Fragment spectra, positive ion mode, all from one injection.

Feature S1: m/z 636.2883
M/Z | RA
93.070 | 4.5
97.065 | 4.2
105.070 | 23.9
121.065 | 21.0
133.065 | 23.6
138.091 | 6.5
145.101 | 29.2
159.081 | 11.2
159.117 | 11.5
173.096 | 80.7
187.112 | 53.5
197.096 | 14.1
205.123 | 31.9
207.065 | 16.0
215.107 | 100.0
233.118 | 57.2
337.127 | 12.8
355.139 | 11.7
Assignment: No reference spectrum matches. Candidate ion formulas, none certain: C28H46NO15+, score 0.85. Top candidate: [M+NH4]+ of C28H42O15. Under C28H46NO15+: main product ions: 355.139 C17H23O8+, 337.127 C17H21O7+, 233.118 C14H17O3+, 215.107 C14H15O2+, 207.065 C11H11O4+, 205.123 C13H17O2+, 197.096 C14H13O+, 187.112 C13H15O+, 173.096 C12H13O+, 159.117 C12H15+, 159.081 C11H11O+, 145.101 C11H13+, 133.065 C9H9O+, 121.065 C8H9O+, 105.070 C8H9+, 97.065 C6H9O+, 93.070 C7H9+. Eluted at 3.1 min.

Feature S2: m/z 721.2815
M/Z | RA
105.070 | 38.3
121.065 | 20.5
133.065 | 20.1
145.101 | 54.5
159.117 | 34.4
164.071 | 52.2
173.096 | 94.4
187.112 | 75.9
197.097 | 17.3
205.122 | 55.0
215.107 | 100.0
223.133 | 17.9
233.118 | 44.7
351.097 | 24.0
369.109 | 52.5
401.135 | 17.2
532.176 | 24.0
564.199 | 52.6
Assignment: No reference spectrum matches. No confident formula. Low-mass fragments fit 159.117 C12H15+, 145.101 C11H13+, 121.065 C8H9O+, 105.070 C8H9+. Eluted at 3.3 min.

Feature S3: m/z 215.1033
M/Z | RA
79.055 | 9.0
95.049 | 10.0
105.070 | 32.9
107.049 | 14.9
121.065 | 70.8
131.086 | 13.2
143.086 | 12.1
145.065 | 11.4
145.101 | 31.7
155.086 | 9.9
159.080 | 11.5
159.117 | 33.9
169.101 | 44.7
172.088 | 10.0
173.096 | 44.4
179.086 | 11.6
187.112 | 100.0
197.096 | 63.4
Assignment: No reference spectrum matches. No confident formula. Low-mass fragments fit 159.117 C12H15+, 145.101 C11H13+, 131.086 C10H11+, 121.065 C8H9O+, 107.049 C7H7O+, 105.070 C8H9+, 95.049 C6H7O+, 79.055 C6H7+. Eluted at 3.4 min.

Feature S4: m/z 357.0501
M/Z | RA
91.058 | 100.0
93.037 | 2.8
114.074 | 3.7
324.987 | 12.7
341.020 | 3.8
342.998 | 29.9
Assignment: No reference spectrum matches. Candidate ion formulas, none certain: C15H18ClN2O2S2+, score 0.23; C12H13N4O7S+, score 0.21. Eluted at 3.7 min.

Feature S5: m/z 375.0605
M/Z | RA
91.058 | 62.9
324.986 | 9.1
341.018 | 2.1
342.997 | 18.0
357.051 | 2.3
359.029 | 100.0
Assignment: Likely siloxane background ion. Eluted at 4.0 min.

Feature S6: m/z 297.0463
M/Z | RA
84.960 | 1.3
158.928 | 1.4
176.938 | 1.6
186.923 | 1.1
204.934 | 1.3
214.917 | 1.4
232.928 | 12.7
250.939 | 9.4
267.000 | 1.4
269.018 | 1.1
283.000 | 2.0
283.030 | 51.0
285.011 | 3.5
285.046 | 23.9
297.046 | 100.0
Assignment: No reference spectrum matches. Candidate ion formulas, none certain: C13H14ClN2O2S+, score 0.23; C9H13O11+, score 0.23. Eluted at 4.4 min.

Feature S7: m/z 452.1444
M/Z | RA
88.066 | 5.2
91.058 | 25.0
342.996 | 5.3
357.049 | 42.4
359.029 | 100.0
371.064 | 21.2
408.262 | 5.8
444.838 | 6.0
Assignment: Likely siloxane background ion. Eluted at 4.5 min.

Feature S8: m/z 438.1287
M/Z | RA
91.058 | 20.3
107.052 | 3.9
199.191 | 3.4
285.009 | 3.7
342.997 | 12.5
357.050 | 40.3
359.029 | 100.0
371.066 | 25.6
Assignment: Likely siloxane background ion. Eluted at 4.5 min.

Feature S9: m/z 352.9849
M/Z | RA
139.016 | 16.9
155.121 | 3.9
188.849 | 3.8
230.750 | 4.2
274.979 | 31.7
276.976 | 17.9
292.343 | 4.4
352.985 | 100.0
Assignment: Likely inorganic or metal-containing ion. Eluted at 4.6 min.

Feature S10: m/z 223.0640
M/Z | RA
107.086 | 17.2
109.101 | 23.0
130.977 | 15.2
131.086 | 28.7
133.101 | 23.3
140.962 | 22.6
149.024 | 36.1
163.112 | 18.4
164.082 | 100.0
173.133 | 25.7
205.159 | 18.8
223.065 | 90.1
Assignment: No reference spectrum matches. No confident formula. Low-mass fragments fit 131.086 C10H11+, 107.086 C8H11+. Eluted at 5.0 min.

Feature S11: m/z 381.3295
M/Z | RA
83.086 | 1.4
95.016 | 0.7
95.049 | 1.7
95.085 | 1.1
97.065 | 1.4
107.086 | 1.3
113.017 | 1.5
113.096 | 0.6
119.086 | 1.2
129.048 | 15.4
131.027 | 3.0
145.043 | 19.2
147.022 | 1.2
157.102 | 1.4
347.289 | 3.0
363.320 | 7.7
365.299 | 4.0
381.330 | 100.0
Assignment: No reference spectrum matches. No confident formula. Low-mass fragments fit 157.102 C12H13+, 119.086 C9H11+, 107.086 C8H11+, 97.065 C6H9O+, 95.085 C7H11+, 95.049 C6H7O+, 83.086 C6H11+. Eluted at 5.2 min.

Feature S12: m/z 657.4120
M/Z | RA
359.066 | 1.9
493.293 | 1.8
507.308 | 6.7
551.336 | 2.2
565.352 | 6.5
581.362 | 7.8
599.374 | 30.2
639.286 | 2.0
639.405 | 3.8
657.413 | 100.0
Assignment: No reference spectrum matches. Candidate ion formulas, none certain: C40H58NaO6+, score 0.10. Eluted at 5.3 min.

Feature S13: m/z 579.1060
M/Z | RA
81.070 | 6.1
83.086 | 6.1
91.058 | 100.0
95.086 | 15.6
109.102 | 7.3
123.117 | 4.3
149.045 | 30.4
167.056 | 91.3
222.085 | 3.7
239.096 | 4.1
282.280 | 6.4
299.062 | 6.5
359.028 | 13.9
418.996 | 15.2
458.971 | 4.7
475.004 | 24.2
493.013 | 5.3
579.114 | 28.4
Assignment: Likely siloxane background ion. Eluted at 5.3 min.

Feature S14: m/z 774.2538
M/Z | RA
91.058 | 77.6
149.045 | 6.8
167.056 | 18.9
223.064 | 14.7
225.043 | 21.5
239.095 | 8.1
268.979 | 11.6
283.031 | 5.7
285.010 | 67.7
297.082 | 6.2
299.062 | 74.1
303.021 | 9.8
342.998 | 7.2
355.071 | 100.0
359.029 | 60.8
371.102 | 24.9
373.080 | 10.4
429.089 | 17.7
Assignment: Likely siloxane background ion. Eluted at 5.7 min.

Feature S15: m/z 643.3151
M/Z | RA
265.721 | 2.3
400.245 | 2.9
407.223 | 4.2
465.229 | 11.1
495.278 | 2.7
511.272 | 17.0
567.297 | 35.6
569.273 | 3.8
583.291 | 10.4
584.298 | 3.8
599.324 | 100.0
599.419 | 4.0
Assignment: Tentative composition C36H43N4O7+. Eluted at 5.7 min.
Peak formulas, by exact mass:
- 599.324: C35H43N4O5+
- 583.291: C34H39N4O5+
- 567.297: C34H39N4O4+
- 511.272: C31H35N4O3+

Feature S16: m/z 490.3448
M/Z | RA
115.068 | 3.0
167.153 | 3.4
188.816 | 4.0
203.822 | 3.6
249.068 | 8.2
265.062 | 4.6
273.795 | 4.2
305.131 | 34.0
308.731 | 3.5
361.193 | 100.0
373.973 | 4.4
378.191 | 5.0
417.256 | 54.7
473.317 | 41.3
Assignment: Tentative composition C29H49NO3P+. Class: Benzene and substituted derivatives. Eluted at 6.0 min.
Peak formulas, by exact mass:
- 473.317: C29H46O3P+
- 417.256: C25H38O3P+
- 361.193: C21H30O3P+
- 305.131: C17H22O3P+
- 249.068: C13H14O3P+
Ranked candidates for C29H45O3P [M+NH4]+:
- bis(2,4-ditert-butylphenyl) methyl phosphite, COP(Oc1ccc(C(C)(C)C)cc1C(C)(C)C)Oc1ccc(C(C)(C)C)cc1C(C)(C)C (0.30)
- CC(C)(C)c1ccc(OP(C)(=O)Oc2ccc(C(C)(C)C)cc2C(C)(C)C)c(C(C)(C)C)c1 (0.11)
- other (0.59)

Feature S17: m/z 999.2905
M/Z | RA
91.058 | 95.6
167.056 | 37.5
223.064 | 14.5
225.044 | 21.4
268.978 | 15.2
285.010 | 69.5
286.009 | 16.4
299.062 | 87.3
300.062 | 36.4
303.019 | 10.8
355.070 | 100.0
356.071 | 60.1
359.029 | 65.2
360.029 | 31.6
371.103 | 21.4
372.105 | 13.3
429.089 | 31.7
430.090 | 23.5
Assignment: Likely siloxane background ion. Eluted at 6.0 min.

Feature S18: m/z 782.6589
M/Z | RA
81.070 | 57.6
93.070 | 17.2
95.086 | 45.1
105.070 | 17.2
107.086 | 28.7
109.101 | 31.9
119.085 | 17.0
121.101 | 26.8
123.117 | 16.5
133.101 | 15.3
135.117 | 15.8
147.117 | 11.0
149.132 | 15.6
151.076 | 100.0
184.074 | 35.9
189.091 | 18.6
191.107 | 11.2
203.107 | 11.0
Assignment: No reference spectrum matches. No confident formula. Low-mass fragments fit 149.132 C11H17+, 147.117 C11H15+, 135.117 C10H15+, 133.101 C10H13+, 123.117 C9H15+, 121.101 C9H13+, 119.085 C9H11+, 109.101 C8H13+, 107.086 C8H11+, 105.070 C8H9+, 95.086 C7H11+, 93.070 C7H9+, 81.070 C6H9+. Eluted at 6.2 min.

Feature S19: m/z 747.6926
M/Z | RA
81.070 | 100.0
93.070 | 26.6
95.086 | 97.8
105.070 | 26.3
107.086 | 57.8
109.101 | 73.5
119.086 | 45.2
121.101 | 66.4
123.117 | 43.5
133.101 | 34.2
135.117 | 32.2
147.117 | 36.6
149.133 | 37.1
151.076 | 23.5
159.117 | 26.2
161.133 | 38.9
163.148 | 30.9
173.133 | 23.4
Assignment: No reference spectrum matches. No confident formula. Low-mass fragments fit 173.133 C13H17+, 163.148 C12H19+, 161.133 C12H17+, 159.117 C12H15+, 149.133 C11H17+, 147.117 C11H15+, 135.117 C10H15+, 133.101 C10H13+, 123.117 C9H15+, 121.101 C9H13+, 119.086 C9H11+, 109.101 C8H13+, 107.086 C8H11+, 105.070 C8H9+, 95.086 C7H11+, 93.070 C7H9+, 81.070 C6H9+. Eluted at 6.2 min.

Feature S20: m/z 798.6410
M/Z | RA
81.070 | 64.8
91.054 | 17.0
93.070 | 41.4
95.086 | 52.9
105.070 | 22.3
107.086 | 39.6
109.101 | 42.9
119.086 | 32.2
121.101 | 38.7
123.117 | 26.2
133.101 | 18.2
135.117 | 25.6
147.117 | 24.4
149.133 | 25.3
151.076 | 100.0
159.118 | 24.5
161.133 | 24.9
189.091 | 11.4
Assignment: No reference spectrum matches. No confident formula. Low-mass fragments fit 161.133 C12H17+, 159.118 C12H15+, 149.133 C11H17+, 147.117 C11H15+, 135.117 C10H15+, 133.101 C10H13+, 123.117 C9H15+, 121.101 C9H13+, 119.086 C9H11+, 109.101 C8H13+, 107.086 C8H11+, 105.070 C8H9+, 95.086 C7H11+, 93.070 C7H9+, 91.054 C7H7+, 81.070 C6H9+. Often a marker: 91.054 (benzyl or tropylium); isomers are possible. Eluted at 6.4 min.

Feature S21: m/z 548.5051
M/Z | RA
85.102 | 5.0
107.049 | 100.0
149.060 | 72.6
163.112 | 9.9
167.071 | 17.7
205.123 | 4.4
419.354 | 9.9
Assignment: [M+NH4]+ of C35H62O3; probably Irganox 1076, CCCCCCCCCCCCCCCCCCOC(=O)CCc1cc(C(C)(C)C)c(O)c(C(C)(C)C)c1 or a near isomer. Class: Fatty Acyls. Eluted at 6.4 min.
Peak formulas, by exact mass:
- 419.354: C27H47O3+
- 205.123: C13H17O2+
- 167.071: C9H11O3+
- 163.112: C11H15O+
- 149.060: C9H9O2+
- 107.049: C7H7O+
- 85.102: C6H13+
Ranked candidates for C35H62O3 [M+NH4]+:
- Irganox 1076, CCCCCCCCCCCCCCCCCCOC(=O)CCc1cc(C(C)(C)C)c(O)c(C(C)(C)C)c1 (0.82)
- other (0.18)

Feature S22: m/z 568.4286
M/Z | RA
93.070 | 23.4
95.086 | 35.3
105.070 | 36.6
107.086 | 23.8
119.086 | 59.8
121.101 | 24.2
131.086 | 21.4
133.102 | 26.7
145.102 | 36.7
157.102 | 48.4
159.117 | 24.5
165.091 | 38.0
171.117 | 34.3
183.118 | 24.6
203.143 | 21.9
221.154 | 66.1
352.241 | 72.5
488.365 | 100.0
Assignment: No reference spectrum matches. Candidate ion formulas, none certain: C36H59NO2P+, score 0.15. Low-mass fragments fit 171.117 C13H15+, 159.117 C12H15+, 157.102 C12H13+, 145.102 C11H13+, 133.102 C10H13+, 131.086 C10H11+, 121.101 C9H13+, 119.086 C9H11+, 107.086 C8H11+, 105.070 C8H9+, 95.086 C7H11+, 93.070 C7H9+. Eluted at 6.8 min.

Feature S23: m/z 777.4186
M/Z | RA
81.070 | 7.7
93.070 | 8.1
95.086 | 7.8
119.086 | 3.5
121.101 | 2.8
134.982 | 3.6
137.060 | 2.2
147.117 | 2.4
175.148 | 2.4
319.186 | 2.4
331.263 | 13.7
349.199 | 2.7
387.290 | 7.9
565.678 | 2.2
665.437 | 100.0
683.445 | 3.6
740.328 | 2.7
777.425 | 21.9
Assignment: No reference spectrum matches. No confident formula. Low-mass fragments fit 95.086 C7H11+, 93.070 C7H9+, 81.070 C6H9+. Eluted at 6.8 min.

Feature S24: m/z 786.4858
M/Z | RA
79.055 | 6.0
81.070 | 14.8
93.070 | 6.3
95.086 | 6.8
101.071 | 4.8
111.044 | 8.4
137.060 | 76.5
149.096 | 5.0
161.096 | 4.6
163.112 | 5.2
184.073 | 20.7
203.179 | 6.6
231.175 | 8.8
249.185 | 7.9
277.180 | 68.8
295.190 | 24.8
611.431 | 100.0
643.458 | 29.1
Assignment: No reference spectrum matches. No confident formula. Low-mass fragments fit 163.112 C11H15O+, 149.096 C10H13O+, 111.044 C6H7O2+, 95.086 C7H11+, 93.070 C7H9+, 81.070 C6H9+, 79.055 C6H7+. Eluted at 6.8 min.

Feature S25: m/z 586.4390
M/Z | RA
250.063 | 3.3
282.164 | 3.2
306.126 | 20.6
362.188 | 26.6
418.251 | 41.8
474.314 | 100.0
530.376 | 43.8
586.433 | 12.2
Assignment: C36H61NO3P+; most likely C36H60NO3P as [M+H]+. No structure assigned. Class: Benzene and substituted derivatives. Eluted at 6.9 min.
Peak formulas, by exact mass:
- 586.433: precursor
- 530.376: C32H53NO3P+
- 474.314: C28H45NO3P+
- 418.251: C24H37NO3P+
- 362.188: C20H29NO3P+
- 306.126: C16H21NO3P+
Ranked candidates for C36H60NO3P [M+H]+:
- CCCCN(CCCC)P(=O)(Oc1ccc(C(C)(C)C)cc1C(C)(C)C)Oc1ccc(C(C)(C)C)cc1C(C)(C)C (in silico) (0.11)
- CC(C)(C)c1cc(C(C)(C)C)c(OP(N)(=O)Oc2c(C(C)(C)C)cc(C(C)(C)C)cc2C(C)(C)C)c(C(C)(C)C)c1 (in silico) (0.03)
- other (0.86)

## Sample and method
Species: Cucumis melo (melon)
MS platform: Q Exactive
Run details: treatment: co-inoculation Pseudomonas chlororaphis 1606 + Bacillus subtilis 3610; material: leaves; time: 5 days
Title: bacterized leaves
Keywords: Leaves changes after bacterization
Repository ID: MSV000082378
